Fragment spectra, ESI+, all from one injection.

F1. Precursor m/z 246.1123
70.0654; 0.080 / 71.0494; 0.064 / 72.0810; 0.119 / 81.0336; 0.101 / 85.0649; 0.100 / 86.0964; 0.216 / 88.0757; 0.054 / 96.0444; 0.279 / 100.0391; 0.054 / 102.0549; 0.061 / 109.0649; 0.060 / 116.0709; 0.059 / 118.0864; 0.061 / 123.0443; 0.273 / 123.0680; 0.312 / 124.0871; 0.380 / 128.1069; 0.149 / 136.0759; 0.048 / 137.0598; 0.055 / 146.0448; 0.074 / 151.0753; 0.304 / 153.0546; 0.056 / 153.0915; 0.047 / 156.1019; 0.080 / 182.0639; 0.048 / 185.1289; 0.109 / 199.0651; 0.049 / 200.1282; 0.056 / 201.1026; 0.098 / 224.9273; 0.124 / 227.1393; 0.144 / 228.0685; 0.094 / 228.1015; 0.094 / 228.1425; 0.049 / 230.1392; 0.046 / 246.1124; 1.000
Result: Mass differences fit H2O to 228.1015. Ion formula probably C14H16NO3+. Observed at 57 s.

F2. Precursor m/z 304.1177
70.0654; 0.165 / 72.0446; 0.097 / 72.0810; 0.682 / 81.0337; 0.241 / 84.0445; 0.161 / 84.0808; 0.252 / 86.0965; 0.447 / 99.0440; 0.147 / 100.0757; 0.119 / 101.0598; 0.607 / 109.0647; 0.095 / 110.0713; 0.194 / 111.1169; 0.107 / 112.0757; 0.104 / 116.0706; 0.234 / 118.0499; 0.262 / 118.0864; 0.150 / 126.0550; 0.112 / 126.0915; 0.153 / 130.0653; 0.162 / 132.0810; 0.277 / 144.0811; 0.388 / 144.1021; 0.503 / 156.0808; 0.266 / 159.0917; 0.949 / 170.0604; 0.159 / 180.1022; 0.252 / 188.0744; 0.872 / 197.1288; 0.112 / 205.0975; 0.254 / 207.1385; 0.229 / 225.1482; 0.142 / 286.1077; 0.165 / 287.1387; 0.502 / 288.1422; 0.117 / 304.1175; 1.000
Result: Mass differences fit H2O to 286.1077. By mass alone: 159.0917 C10H11N2+, 144.1021 C7H14NO2+, 101.0598 C5H9O2+, 86.0965 C5H12N+, 72.0810 C4H10N+. No confident formula. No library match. Observed at 139 s.

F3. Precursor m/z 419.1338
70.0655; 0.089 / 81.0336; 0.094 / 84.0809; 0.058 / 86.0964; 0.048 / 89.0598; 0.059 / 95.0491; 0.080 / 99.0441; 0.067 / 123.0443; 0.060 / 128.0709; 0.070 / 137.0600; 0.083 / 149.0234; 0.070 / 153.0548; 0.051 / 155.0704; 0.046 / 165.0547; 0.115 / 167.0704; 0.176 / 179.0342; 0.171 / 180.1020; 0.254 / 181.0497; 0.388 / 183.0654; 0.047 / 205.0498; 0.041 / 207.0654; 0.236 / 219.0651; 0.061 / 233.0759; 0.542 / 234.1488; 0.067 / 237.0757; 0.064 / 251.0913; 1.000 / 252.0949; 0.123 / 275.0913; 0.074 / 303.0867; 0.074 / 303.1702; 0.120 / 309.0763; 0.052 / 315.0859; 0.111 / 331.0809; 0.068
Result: Likely formula C21H22O9 ([M+H]+, ion C21H23O9+). Observed at 182 s.

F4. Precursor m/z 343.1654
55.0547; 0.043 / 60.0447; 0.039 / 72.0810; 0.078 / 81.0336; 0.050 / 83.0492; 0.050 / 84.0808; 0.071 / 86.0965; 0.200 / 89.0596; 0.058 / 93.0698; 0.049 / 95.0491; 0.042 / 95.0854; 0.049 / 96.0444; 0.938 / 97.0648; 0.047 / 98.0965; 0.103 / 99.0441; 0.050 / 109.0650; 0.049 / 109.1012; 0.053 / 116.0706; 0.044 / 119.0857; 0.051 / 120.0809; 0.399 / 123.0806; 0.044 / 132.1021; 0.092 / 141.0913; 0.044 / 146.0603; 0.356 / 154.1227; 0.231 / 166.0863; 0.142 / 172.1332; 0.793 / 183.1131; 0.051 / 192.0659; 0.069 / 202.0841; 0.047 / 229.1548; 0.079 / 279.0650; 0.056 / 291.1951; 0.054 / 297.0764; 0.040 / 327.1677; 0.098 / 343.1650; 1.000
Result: Ion formula probably C19H23N2O4+. Observed at 183 s.

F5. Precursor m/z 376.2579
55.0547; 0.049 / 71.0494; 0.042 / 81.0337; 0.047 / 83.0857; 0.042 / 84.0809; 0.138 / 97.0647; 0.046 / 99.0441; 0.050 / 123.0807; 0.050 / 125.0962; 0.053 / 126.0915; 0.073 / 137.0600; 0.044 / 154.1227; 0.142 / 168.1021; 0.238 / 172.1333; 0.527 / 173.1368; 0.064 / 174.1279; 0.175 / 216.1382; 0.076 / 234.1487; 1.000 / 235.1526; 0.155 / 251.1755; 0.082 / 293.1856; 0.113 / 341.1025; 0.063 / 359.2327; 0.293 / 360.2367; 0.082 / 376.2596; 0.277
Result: Mass differences fit NH3 to 359.2327. Likely formula C21H33N3O3 ([M+H]+, ion C21H34N3O3+). Observed at 186 s.

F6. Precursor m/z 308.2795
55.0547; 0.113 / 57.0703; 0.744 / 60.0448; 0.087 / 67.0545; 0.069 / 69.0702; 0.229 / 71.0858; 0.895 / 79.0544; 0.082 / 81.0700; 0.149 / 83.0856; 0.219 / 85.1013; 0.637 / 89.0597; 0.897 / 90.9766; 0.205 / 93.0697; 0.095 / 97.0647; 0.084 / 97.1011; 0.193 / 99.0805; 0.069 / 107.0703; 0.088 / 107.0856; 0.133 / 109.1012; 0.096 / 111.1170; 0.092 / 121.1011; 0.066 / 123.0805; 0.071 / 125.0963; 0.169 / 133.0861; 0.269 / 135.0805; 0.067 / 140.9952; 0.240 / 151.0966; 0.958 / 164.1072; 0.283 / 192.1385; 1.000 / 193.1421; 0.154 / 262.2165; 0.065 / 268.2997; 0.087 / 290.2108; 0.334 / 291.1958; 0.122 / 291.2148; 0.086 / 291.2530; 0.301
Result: Mass differences fit NH3 to 291.2530. Likely formula C16H34O4 ([M+NH4]+, ion C16H38NO4+). Class: Organooxygen compounds. Observed at 312 s.

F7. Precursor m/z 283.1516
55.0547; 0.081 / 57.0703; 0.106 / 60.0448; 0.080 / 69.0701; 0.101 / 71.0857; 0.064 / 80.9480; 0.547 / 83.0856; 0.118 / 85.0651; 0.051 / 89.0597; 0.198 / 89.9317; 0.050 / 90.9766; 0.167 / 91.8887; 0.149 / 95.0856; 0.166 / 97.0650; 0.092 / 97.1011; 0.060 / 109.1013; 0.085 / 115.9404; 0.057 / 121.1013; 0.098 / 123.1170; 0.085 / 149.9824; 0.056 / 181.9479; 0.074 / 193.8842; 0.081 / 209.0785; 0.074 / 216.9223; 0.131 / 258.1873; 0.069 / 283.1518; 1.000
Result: By mass alone: 95.0856 C7H11+, 89.0597 C4H9O2+, 83.0856 C6H11+, 69.0701 C5H9+, 57.0703 C4H9+. No confident formula. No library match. Observed at 315 s.

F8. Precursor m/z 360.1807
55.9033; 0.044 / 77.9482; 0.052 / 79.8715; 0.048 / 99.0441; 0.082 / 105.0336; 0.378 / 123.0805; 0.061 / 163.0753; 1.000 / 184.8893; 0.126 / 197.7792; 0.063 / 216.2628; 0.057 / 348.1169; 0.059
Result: Ion formula probably C20H26NO5+. Observed at 380 s.

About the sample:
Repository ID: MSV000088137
